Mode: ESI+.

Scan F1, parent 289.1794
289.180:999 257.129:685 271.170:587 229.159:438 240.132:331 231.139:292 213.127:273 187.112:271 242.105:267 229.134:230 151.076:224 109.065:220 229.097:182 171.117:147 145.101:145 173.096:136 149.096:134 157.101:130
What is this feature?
The ion is C18H25O3+. Confidence 0.99. Retention 540 s.
Assigned peaks: 289.180 = C18H25O3+ precursor; 271.170 = C18H23O2+; 231.139 = C15H19O2+; 229.159 = C16H21O+; 213.127 = C15H17O+; 187.112 = C13H15O+; 173.096 = C12H13O+; 171.117 = C13H15+; 157.101 = C12H13+; 151.076 = C9H11O2+; 149.096 = C10H13O+; 145.101 = C11H13+; 109.065 = C7H9O+

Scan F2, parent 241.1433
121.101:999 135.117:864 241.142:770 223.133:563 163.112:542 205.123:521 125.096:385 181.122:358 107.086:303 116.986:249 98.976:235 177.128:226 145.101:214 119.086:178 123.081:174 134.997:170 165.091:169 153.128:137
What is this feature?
Neutral losses: H2O to 223.133, 2 H2O to 205.123, C2H4O2 to 181.122, CH2O2 + H2O to 177.128. Fragments with one fitting formula: 153.128 C10H17O+, 135.117 C10H15+, 125.096 C8H13O+, 123.081 C8H11O+, 119.086 C9H11+, 107.086 C8H11+. Formula: undetermined. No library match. Retention 578 s.

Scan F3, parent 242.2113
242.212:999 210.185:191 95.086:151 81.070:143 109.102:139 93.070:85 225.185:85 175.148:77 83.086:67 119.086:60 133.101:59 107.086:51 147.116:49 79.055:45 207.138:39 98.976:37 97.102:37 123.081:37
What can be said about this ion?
Tentatively methyl (Z)-13-aminotridec-8-enoate, COC(=O)CCCCCCC=CCCCCN or a related isomer (C14H27NO2, [M+H]+). Confidence 0.54. Retention 675 s.
Chance of each structure for C14H27NO2 [M+H]+: methyl (Z)-13-aminotridec-8-enoate, COC(=O)CCCCCCC=CCCCCN 54%; none of these 46%
Assigned peaks: 242.212 = C14H28NO2+ precursor; 225.185 = C14H25O2+; 210.185 = C13H24NO+; 175.148 = C13H19+; 133.101 = C10H13+; 123.081 = C8H11O+; 119.086 = C9H11+; 109.102 = C8H13+; 107.086 = C8H11+; 97.102 = C7H13+; 95.086 = C7H11+; 93.070 = C7H9+; 83.086 = C6H11+; 81.070 = C6H9+; 79.055 = C6H7+

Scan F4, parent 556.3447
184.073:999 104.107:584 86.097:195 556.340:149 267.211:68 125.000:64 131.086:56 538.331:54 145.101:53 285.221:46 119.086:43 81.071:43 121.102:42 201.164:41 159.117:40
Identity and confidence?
Fragments with one fitting formula: 145.101 C11H13+, 131.086 C10H11+, 104.107 C5H14NO+, 86.097 C5H12N+. Tentative formulas, best first: C27H51NNaO9+ (93% of fragment height). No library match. Retention 708 s.

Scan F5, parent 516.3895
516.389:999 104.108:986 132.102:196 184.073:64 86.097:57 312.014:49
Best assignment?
Tentatively LDGCC 18:1, CCCCCCCCC=CCCCCCCCC(=O)OCC(O)COC(OCC[N+](C)(C)C)C(=O)[O-] or a related isomer (C28H53NO7, [M+H]+). Confidence 0.62. Retention 712 s.
Chance of each structure for C28H53NO7 [M+H]+: LDGCC 18:1, CCCCCCCCC=CCCCCCCCC(=O)OCC(O)COC(OCC[N+](C)(C)C)C(=O)[O-] 62%; none of these 38%
Assigned peaks: 516.389 = C28H54NO7+ precursor; 132.102 = C6H14NO2+; 104.108 = C5H14NO+; 86.097 = C5H12N+

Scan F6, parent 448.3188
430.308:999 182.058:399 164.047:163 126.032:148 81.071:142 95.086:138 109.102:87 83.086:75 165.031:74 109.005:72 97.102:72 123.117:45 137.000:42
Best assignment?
Ion C23H47NO5P+, likely [M+H]+ of C23H46NO5P; structure open. Confidence 0.75. Retention 718 s.
Assigned peaks: 430.308 = C23H45NO4P+; 182.058 = C5H13NO4P+; 165.031 = C5H10O4P+; 164.047 = C5H11NO3P+; 137.000 = C3H6O4P+; 126.032 = C2H9NO3P+; 123.117 = C9H15+; 109.102 = C8H13+; 109.005 = C2H6O3P+; 97.102 = C7H13+; 95.086 = C7H11+; 83.086 = C6H11+; 81.071 = C6H9+

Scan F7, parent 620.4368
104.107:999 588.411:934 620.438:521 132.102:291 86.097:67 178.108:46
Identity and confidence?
Tentative formulas, best first: C32H62NO10+ (96% of fragment height). Under C32H62NO10+: fragment formulas: 588.411 C31H58NO9+, 178.108 C7H16NO4+. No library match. Retention 720 s.

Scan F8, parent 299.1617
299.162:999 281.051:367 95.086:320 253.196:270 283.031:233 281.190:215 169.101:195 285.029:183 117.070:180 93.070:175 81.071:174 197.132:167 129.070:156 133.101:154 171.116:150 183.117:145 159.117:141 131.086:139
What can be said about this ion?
The ion is C17H24NaO3+. Another ion of the same compound would help confirm this. Confidence 0.98. Retention 735 s.
Assigned peaks: 299.162 = C17H24NaO3+ precursor; 197.132 = C15H17+; 183.117 = C14H15+; 169.101 = C13H13+; 159.117 = C12H15+; 133.101 = C10H13+; 131.086 = C10H11+; 129.070 = C10H9+; 117.070 = C9H9+; 95.086 = C7H11+; 93.070 = C7H9+; 81.071 = C6H9+

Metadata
Source given for the study: environmental samples
Instrument: Q Exactive
Preparation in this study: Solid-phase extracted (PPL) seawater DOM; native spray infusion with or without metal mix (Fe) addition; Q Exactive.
Setting: California Current Ecosystem surface seawater
Method: native electrospray, Q Exactive
Treatment: no metal added
Material: surface seawater DOM (PPL extract)
Dataset: CCE 2017 Functional Metabolomics II (Native Spray - Metal Addition)
Keywords: DOM, Native ESI, Functional Metabolomics
Accession: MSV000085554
